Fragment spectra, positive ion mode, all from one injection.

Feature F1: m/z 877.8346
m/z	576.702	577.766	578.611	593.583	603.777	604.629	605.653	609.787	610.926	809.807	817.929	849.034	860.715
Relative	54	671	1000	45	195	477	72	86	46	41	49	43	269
label	-	-	-	-	-	-	-	-	-	C51H105N2O4+ (loss of C4H4O)	-	-	-
Tentative composition C55H109N2O5+. This scan alone may not settle the call. Elutes at 29.0 min.

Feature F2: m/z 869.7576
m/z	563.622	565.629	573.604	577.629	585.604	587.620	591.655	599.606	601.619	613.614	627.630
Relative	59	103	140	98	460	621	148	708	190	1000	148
Composition C54H102NaO6+; not identified further. This scan alone may not settle the call. Elutes at 28.5 min.

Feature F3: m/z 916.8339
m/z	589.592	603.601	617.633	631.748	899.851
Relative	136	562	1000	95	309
Tentative composition C58H110NO6+. Elutes at 28.4 min.

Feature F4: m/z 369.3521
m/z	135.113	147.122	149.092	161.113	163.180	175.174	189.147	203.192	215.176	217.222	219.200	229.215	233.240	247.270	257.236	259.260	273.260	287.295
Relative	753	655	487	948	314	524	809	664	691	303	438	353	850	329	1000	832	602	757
Tentative composition C27H45+. This scan alone may not settle the call. Some main peaks are unassigned, so the spectrum may be mixed. Elutes at 28.6 min.

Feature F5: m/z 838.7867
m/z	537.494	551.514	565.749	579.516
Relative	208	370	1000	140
Tentative composition C52H104NO6+. Elutes at 28.5 min.

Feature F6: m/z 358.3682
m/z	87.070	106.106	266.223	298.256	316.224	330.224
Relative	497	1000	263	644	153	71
Tentative composition C22H48NO2+. Elutes at 28.5 min.

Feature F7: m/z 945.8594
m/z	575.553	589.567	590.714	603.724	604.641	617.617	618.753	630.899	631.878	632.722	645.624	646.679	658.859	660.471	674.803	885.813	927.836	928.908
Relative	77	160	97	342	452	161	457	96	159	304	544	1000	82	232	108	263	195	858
Tentative composition C59H113N2O6+. This ion alone may not settle the call. Elutes at 28.8 min.

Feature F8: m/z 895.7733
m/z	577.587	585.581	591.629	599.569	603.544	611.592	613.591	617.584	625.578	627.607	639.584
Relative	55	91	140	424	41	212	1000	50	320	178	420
label	-	C37H77O4+	-	-	-	-	-	C39H78NaO3+	C39H77O5+	-	-
Likely formula C56H104O6 ([M+Na]+, ion C56H104NaO6+). This scan alone may not settle the call. Elutes at 28.5 min.

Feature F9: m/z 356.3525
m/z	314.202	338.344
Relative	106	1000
Composition C22H46NO2+; not identified further. Elutes at 28.6 min.

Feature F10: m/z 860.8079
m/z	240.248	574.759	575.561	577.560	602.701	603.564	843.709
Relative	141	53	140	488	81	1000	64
Tentative composition C55H106NO5+. This scan alone may not settle the call. Elutes at 28.9 min.

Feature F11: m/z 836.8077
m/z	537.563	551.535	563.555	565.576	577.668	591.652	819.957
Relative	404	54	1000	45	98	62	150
Tentative composition C53H106NO5+. Elutes at 29.0 min.

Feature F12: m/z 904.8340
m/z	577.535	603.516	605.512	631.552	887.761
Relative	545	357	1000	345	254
Composition C57H110NO6+; not identified further. This scan alone may not settle the call. Elutes at 28.6 min.

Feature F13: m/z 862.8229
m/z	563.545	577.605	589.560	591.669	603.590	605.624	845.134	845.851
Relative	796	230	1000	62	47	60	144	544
Tentative composition C55H108NO5+. This scan alone may not settle the call. Elutes at 28.9 min.

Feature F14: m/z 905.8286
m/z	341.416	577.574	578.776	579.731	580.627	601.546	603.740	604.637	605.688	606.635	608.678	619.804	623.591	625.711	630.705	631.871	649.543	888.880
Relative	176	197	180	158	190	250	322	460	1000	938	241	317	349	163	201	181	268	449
Tentative composition C56H109N2O6+. This ion alone may not settle the call. Elutes at 28.5 min.

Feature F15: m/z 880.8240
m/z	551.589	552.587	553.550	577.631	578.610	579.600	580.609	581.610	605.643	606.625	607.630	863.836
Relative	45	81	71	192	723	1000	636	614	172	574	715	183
Tentative composition C55H108NO6+. What was isolated is the M+2 isotope of that ion. Elutes at 28.7 min.

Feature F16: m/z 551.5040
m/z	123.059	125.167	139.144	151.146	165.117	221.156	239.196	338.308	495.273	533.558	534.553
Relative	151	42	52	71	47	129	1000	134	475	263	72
Composition C35H67O4+; not identified further. This scan alone may not settle the call. Elutes at 28.9 min.

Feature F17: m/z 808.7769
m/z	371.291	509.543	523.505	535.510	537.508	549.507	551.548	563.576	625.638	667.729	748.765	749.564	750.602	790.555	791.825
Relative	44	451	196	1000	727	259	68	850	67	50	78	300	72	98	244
Tentative composition C51H102NO5+. Elutes at 28.6 min.

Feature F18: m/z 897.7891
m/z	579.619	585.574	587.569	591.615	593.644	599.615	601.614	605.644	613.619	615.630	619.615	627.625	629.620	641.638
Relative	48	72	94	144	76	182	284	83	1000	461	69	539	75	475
Tentative composition C56H106NaO6+. This ion alone may not settle the call. Elutes at 28.9 min.

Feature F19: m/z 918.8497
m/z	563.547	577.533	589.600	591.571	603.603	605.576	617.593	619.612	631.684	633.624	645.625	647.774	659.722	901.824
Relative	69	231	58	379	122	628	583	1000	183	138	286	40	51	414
Composition C58H112NO6+; not identified further. This scan alone may not settle the call. Elutes at 28.9 min.

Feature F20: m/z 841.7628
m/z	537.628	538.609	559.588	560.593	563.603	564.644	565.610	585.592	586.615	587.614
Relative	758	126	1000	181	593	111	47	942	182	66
Composition C53H102NaO5+; not identified further. This ion alone may not settle the call. Elutes at 29.0 min.

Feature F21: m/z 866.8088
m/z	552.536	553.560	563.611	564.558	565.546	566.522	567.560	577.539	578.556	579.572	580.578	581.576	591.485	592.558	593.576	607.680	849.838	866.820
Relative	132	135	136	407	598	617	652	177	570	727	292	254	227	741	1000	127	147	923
Tentative composition C54H106NO6+. What was isolated is the M+2 isotope of that ion. Elutes at 28.5 min.

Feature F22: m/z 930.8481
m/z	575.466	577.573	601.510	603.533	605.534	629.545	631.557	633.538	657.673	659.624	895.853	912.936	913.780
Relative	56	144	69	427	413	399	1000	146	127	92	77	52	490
Composition C59H112NO6+; not identified further. Elutes at 28.8 min.

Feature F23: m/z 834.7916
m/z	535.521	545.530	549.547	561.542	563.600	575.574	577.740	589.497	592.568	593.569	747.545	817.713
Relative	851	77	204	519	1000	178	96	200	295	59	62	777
Tentative composition C53H104NO5+. Elutes at 28.5 min.

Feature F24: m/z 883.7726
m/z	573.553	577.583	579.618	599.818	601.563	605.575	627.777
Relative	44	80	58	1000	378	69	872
Composition C55H104NaO6+; not identified further. This scan alone may not settle the call. Elutes at 28.7 min.

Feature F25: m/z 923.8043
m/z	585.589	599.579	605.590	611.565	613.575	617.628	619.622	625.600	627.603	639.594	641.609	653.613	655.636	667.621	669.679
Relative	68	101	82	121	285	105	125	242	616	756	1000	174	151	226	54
label	-	C41H75O2+	-	-	C38H77O5+	-	-	-	-	C40H79O5+	C40H81O5+	-	C43H84NaO2+	-	-
Tentative composition C58H108NaO6+. Elutes at 28.9 min.

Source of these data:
Source: Homo sapiens
Mass spectrometer: LTQ Orbitrap Velos
Preparation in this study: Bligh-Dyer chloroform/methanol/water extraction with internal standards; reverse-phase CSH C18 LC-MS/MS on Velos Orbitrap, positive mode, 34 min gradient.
Material: cells
Time: 48 h
Strain: HEK293T
Data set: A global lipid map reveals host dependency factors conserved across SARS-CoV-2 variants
